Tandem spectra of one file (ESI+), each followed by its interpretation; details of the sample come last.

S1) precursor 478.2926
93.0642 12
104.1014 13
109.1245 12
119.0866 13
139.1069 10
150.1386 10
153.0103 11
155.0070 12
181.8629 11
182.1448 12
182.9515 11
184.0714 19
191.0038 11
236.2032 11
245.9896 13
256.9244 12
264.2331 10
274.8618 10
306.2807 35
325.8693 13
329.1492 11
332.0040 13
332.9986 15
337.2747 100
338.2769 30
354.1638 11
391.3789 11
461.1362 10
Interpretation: Composition C23H45NO7P+; not identified further. Eluted at 502 s.

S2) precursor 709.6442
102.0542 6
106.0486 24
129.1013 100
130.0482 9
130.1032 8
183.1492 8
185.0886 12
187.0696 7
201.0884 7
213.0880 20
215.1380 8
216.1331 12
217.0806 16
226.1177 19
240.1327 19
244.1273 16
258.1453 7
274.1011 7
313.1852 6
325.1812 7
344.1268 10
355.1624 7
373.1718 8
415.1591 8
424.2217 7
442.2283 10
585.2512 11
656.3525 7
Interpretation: Fragments with one fitting formula: 106.0486 C3H8NO3+, 102.0542 C4H8NO2+. No confident formula. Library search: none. Eluted at 232 s.

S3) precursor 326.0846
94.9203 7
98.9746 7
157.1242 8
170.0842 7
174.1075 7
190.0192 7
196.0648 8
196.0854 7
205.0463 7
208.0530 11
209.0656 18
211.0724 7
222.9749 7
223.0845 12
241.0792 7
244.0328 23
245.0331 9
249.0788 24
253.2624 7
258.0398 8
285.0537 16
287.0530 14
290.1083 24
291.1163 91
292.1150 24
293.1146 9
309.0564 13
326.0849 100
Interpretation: Likely Midazolam, Cc1ncc2n1-c1ccc(Cl)cc1C(c1ccccc1F)=NC2 (C18H13ClFN3, [M+H]+). Class: Benzodiazepines. Confidence 0.78. Eluted at 301 s.
Chance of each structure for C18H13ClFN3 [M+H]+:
- Midazolam, Cc1ncc2n1-c1ccc(Cl)cc1C(c1ccccc1F)=NC2, p=78%
- other, p=22%
Assigned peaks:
- 326.0849 C18H14ClFN3+ (precursor)
- 309.0564 C18H11ClFN2+
- 290.1083 C18H13FN3+
- 244.0328 C14H8ClFN+
- 196.0854 C12H10N3+
- 98.9746 C3ClN2+

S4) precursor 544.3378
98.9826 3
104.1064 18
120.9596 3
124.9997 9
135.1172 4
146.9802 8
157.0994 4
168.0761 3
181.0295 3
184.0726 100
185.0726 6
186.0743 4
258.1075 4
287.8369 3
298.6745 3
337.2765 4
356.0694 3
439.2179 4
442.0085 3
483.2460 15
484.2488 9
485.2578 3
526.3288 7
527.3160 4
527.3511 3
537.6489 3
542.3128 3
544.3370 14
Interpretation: Tentatively the lipid LPC 20:4 (C28H50NO7P, [M+H]+). Confidence 0.55. Eluted at 510 s.
Assigned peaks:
- 544.3370 C28H51NO7P+ (precursor)
- 526.3288 C28H49NO6P+
- 258.1075 C8H21NO6P+
- 184.0726 C5H15NO4P+
- 157.0994 C12H13+
- 135.1172 C10H15+
- 124.9997 C2H6O4P+
- 104.1064 C5H14NO+

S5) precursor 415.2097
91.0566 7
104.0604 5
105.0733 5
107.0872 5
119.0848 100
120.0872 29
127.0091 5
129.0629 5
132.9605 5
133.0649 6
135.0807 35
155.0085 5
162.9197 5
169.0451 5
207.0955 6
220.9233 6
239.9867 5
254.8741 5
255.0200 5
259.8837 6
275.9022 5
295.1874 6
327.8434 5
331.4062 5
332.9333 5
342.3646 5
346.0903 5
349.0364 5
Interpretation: Ion C22H32NaO6+, likely [M+Na]+ of C22H32O6; structure open. Confidence 0.77. Eluted at 465 s.
Chance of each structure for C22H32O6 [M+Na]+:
- CC(=O)OC1(C)C(OC(=O)C2(C)OC2C)CCC2(C)CC(=O)C(=C(C)C)CC21, p=47%
- other, p=53%
Assigned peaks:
- 135.0807 C9H11O+
- 133.0649 C9H9O+
- 119.0848 C9H11+

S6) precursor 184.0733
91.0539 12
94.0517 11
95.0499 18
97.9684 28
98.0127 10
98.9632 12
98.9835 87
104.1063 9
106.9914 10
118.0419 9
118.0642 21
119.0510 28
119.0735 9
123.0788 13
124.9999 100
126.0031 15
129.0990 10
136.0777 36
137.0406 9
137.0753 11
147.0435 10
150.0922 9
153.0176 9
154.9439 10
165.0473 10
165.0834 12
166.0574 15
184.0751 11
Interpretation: Tentative composition C5H15NO4P+. May be an in-source fragment. Eluted at 24 s.

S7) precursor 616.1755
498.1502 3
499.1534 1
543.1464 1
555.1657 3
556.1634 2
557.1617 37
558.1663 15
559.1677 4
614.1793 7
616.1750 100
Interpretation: Tentative formulas, best first: C28H30N3O13+ (87% of fragment height). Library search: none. Eluted at 429 s.

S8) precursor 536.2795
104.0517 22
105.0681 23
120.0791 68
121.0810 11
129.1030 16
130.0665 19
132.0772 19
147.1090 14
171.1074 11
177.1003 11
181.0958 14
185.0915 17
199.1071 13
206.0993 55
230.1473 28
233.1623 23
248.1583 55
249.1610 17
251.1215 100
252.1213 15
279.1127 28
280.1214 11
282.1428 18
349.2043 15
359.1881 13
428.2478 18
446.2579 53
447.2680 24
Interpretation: Tentative composition C28H42NO9+. The call may need more than this one scan. Eluted at 282 s.

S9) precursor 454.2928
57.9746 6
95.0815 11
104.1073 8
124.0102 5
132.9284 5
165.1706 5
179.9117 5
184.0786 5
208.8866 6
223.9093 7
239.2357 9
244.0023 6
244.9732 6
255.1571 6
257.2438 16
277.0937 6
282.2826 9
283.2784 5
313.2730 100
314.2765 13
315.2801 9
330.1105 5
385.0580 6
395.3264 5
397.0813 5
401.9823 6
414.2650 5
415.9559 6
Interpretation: Tentative composition C21H45NO7P+. Confidence 0.80. Eluted at 508 s.
Assigned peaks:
- 313.2730 C19H37O3+
- 239.2357 C16H31O+
- 104.1073 C5H14NO+

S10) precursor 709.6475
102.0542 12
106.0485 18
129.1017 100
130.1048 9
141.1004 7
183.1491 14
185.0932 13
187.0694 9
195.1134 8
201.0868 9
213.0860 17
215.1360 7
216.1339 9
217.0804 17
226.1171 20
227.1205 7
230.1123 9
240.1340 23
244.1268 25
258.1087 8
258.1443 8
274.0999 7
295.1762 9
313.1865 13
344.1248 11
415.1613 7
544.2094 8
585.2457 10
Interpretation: Fragments with one fitting formula: 106.0485 C3H8NO3+, 102.0542 C4H8NO2+. No confident formula. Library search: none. Eluted at 227 s.

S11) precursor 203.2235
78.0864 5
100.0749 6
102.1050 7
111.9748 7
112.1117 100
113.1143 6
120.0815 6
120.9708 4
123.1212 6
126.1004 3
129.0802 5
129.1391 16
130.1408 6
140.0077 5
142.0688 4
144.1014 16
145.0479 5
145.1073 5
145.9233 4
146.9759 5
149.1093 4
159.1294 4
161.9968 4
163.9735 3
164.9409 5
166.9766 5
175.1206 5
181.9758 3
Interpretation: Tentative composition C10H27N4+. A better scan would help confirm this. Some main peaks are unassigned, so the spectrum may be mixed. Eluted at 16 s.

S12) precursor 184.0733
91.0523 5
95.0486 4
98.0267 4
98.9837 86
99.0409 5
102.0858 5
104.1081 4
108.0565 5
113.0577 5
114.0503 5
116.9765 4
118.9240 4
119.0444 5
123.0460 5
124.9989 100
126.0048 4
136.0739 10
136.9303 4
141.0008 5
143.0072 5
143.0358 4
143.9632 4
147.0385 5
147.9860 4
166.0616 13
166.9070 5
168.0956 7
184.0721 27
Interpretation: Composition C5H15NO4P+; not identified further. A better scan would help confirm this. Confidence 0.96. Eluted at 19 s.
Assigned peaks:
- 184.0721 C5H15NO4P+ (precursor)
- 166.0616 C5H13NO3P+
- 124.9989 C2H6O4P+
- 98.9837 H4O4P+

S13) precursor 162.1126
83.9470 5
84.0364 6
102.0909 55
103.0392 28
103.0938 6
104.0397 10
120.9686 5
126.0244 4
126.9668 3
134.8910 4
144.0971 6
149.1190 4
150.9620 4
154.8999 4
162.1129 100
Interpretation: Ion C7H16NO3+, likely [M]+ of C7H16NO3; structure open. A better scan would help confirm this. Confidence 0.74. Eluted at 15 s.
Chance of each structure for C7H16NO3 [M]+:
- CC(=O)OC(O)C[N+](C)(C)C (in silico), p=12%
- Carnitine, C[N+](C)(C)CC(O)CC(=O)O, p=10%
- (2-hydroxy-3-methoxy-3-oxopropyl)-trimethylazanium, COC(=O)C(O)C[N+](C)(C)C, p=6%
- other, p=72%
Assigned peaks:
- 162.1129 C7H16NO3+ (precursor)
- 103.0392 C4H7O3+
- 102.0909 C5H12NO+

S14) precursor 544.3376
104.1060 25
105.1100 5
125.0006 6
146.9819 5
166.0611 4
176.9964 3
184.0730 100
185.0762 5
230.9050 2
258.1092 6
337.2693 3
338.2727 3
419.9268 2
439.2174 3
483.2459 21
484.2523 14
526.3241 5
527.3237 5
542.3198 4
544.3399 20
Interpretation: Tentatively the lipid LPC 20:4 (C28H50NO7P, [M+H]+). Confidence 0.56. Eluted at 508 s.
Assigned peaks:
- 544.3399 C28H51NO7P+ (precursor)
- 526.3241 C28H49NO6P+
- 258.1092 C8H21NO6P+
- 184.0730 C5H15NO4P+
- 125.0006 C2H6O4P+
- 104.1060 C5H14NO+

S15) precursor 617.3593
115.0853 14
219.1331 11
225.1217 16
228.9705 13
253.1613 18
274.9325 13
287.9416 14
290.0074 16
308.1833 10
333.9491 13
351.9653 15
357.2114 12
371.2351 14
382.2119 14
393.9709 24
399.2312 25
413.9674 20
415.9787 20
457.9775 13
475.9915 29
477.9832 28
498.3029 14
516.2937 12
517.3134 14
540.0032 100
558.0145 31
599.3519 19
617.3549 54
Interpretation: Tentative composition C26H49N8O9+. A better scan would help confirm this. Some main peaks are unassigned, so the spectrum may be mixed. Eluted at 192 s.

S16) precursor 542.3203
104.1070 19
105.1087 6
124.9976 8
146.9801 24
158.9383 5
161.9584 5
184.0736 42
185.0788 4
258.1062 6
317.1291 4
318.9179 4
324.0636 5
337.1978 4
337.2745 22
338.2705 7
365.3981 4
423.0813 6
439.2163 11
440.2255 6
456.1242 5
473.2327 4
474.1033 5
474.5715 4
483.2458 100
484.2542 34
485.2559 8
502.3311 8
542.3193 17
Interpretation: Probably LPC 18:2, C26H50NO7P, as [M+Na]+. Confidence 0.77. Eluted at 507 s.
Assigned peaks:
- 542.3193 C26H50NNaO7P+ (precursor)
- 502.3311 C26H49NO6P+
- 483.2458 C23H41NaO7P+
- 337.2745 C21H37O3+
- 161.9584 C3HNO5P+
- 146.9801 C2H5NaO4P+
- 104.1070 C5H14NO+

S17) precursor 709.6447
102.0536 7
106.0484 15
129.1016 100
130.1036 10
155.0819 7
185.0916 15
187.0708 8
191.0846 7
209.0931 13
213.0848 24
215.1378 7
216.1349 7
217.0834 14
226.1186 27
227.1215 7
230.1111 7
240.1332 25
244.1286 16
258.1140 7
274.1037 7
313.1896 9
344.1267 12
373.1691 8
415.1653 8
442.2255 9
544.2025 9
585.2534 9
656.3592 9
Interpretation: Fragments with one fitting formula: 106.0484 C3H8NO3+, 102.0536 C4H8NO2+. Tentative formulas, best first: C43H85N2O5+ (77% of fragment height). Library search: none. Eluted at 237 s.

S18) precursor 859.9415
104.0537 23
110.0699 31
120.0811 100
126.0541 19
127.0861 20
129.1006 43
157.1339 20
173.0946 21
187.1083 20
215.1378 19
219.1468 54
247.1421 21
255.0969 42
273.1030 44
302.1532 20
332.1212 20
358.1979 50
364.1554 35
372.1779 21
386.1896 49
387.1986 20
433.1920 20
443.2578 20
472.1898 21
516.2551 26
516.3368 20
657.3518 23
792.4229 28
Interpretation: Fragments with one fitting formula: 157.1339 C8H17N2O+, 120.0811 C8H10N+. No confident formula. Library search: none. Eluted at 498 s.

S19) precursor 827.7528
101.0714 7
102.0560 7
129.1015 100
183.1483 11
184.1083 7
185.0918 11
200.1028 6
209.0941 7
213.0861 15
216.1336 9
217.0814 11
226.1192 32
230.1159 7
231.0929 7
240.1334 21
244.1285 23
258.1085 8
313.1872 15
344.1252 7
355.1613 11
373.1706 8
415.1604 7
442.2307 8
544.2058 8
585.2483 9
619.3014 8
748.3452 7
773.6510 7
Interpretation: Fragments with one fitting formula: 101.0714 C4H9N2O+. No confident formula. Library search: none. Eluted at 227 s.

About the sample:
Organism or sample type: Homo sapiens
Mass spectrometer: maXis
Sample metadata: material: gastrointestinal mucosal biopsy or stool; method: aqueous extract, maXis
Study: Human dataset
Accession: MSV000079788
